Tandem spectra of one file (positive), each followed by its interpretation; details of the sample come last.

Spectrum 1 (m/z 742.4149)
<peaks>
742.415=100 "C40H57N5NaO7+ precursor"
543.294=37 "C30H40N4NaO4+"
588.316=22 "C31H43N5NaO5+"
724.404=15
396.226=11
544.298=10
100.076=8 "C5H10NO+"
328.163=8 "C13H22N5O5+"
589.315=7 "C34H46NaO7+"
571.290=5 "C31H40N4NaO5+"
725.407=5
311.135=4 "C13H19N4O5+"
442.230=3 "C19H32N5O7+"
423.236=3
283.142=3 "C15H20N2NaO2+"
712.408=3 "C39H55N5NaO6+ loss of CH2O"
441.247=3
714.422=2 "C39H57N5NaO6+ loss of CO"
</peaks>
Likely Carfilzomib, CC(C)CC(NC(=O)C(CCc1ccccc1)NC(=O)CN1CCOCC1)C(=O)NC(Cc1ccccc1)C(=O)NC(CC(C)C)C(=O)C1(C)CO1 or a close isomer (C40H57N5O7, [M+Na]+). Confidence 0.74. RT = 7.7 min.
Candidates for C40H57N5O7 [M+Na]+, with the chance of each: 74% Carfilzomib, CC(C)CC(NC(=O)C(CCc1ccccc1)NC(=O)CN1CCOCC1)C(=O)NC(Cc1ccccc1)C(=O)NC(CC(C)C)C(=O)C1(C)CO1; 26% none of these

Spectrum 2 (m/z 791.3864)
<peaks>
151.075=100 "C9H11O2+"
95.086=89 "C7H11+"
123.081=82 "C8H11O+"
163.112=77 "C11H15O+"
107.086=62 "C8H11+"
101.108=33 "C5H13N2+"
109.065=32 "C7H9O+"
145.101=31 "C11H13+"
95.050=30 "C6H7O+"
135.081=30 "C9H11O+"
93.070=29 "C7H9+"
161.096=29 "C11H13O+"
179.107=25 "C11H15O2+"
191.107=23 "C12H15O2+"
121.101=22 "C9H13+"
119.086=21 "C9H11+"
105.070=20 "C8H9+"
109.102=19 "C8H13+"
</peaks>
[M+H]+ of C42H54N4O11; a weak lead is COC1C=COC2(C)Oc3c(C)c(O)c4c(O)c(c5c(c4c3C2=O)=NC2(CCNCC2)N=5)NC(=O)C(C)=CC=CC(C)C(O)C(C)C(O)C(C)C(OC(C)=O)C1C or something close to it. Confidence 0.52. RT = 7.7 min

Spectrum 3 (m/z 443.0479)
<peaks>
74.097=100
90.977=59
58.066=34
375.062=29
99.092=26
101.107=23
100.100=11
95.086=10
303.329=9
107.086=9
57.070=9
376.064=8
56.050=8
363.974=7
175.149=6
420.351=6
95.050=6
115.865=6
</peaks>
Fragments with one fitting formula: 107.086 C8H11+, 101.107 C5H13N2+, 99.092 C5H11N2+, 95.086 C7H11+, 95.050 C6H7O+, 74.097 C4H12N+, 57.070 C4H9+. RT = 7.7 min

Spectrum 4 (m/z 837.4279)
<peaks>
113.108=100 "C6H13N2+"
837.427=81 "C44H61N4O12+ precursor"
115.123=56 "C6H15N2+"
805.399=43
72.081=38 "C4H10N+"
413.182=29 "C20H29O9+"
71.074=26
99.092=21 "C5H11N2+"
806.405=14
114.116=11
745.380=9
101.108=9 "C5H13N2+"
777.406=8
97.076=8 "C5H9N2+"
114.103=7 "C5H12N3+"
414.187=7
412.174=7
535.255=6
</peaks>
Likely formula C44H60N4O12 ([M+H]+, ion C44H61N4O12+). Confidence 0.88. RT = 7.7 min.
Candidates for C44H60N4O12 [M+H]+, with the chance of each: 13% Rifametane, CCN(CC)C(C)=NN=Cc1c2c(O)c3c(O)c(C)c4c(c3c1O)C(=O)C(C)(OC=CC(OC)C(C)C(OC(C)=O)C(C)C(O)C(C)C(O)C(C)C=CC=C(C)C(=O)N2)O4; 11% CCN1CCN(N=Cc2c3c(O)c4c(O)c(C)c5c(c4c2O)C(=O)C(C)(OC=CC(OC)C(C)C(OC(C)=O)C(C)C(O)C(C)C(O)C(C)C=CC=C(C)C(=O)N3)O5)CC1; 76% none of these

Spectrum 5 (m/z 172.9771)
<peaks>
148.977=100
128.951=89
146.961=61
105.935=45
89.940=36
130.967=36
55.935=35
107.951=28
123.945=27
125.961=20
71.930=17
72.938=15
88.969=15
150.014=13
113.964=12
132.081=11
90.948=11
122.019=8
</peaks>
Likely inorganic or metal-containing ion. Confidence 0.80. RT = 7.7 min

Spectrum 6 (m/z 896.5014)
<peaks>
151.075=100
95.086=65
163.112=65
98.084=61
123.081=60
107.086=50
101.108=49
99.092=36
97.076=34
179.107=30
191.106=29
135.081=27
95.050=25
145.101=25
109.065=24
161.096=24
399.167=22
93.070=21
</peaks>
Fragments with one fitting formula: 163.112 C11H15O+, 145.101 C11H13+, 135.081 C9H11O+, 123.081 C8H11O+, 109.065 C7H9O+, 107.086 C8H11+, 101.108 C5H13N2+, 97.076 C5H9N2+, 95.086 C7H11+, 95.050 C6H7O+, 93.070 C7H9+. RT = 7.7 min

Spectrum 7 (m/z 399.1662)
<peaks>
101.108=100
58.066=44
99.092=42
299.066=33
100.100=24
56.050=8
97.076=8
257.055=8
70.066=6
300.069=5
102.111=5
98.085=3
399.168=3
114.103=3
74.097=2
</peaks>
Fragments with one fitting formula: 101.108 C5H13N2+, 99.092 C5H11N2+, 97.076 C5H9N2+, 70.066 C4H8N+. RT = 7.7 min

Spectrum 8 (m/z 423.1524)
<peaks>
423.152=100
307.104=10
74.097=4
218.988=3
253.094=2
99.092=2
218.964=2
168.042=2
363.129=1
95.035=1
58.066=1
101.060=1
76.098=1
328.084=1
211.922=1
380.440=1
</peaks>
Ion formula C21H24N2NaO6+; adduct and structure open. This ion alone may not settle the call. RT = 7.7 min

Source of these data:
Mass spectrometer: Q Exactive HF
Preparation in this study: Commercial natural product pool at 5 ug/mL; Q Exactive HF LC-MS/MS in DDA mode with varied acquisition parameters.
Dose: 5 ug/mL
Material: commercial natural products pool
Method: DDA, isolation window setting 3
Project: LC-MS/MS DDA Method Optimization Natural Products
